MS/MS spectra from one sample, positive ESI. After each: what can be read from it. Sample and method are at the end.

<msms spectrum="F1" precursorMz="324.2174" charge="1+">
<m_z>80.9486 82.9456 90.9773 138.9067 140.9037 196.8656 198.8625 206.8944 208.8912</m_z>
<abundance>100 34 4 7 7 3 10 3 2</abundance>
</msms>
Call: Tentative composition C18H30NO4+. Some main peaks are unassigned, so the spectrum may be mixed. Retention 0.7 min. Collision energy 27.5.

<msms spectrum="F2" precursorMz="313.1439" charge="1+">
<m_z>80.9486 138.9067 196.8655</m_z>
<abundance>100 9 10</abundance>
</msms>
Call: Composition C19H21O4+; not identified further. A better scan would help confirm this. Some main peaks are unassigned, so the spectrum may be mixed. The spectrum may be mixed. Retention 0.7 min. Collision energy 27.5.

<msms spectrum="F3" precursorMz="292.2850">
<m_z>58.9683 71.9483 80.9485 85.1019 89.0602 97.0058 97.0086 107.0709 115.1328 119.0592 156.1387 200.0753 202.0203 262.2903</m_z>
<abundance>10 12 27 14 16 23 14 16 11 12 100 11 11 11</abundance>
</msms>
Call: Composition C16H38NO3+; not identified further. Likely class: Organooxygen compounds. A better scan would help confirm this. Estimated probability 0.96. The spectrum may be mixed. Retention 0.7 min. Collision energy 27.5.

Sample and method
Species: Homo sapiens
Instrument: Thermo Q Exactive Orbitrap
Method: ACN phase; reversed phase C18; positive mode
Time: day 12
Strain: TERT-hWA
Treatment: adipogenic differentiation cocktail
Material: Adipocyte spheroids
Extract: ACN phase
Dataset: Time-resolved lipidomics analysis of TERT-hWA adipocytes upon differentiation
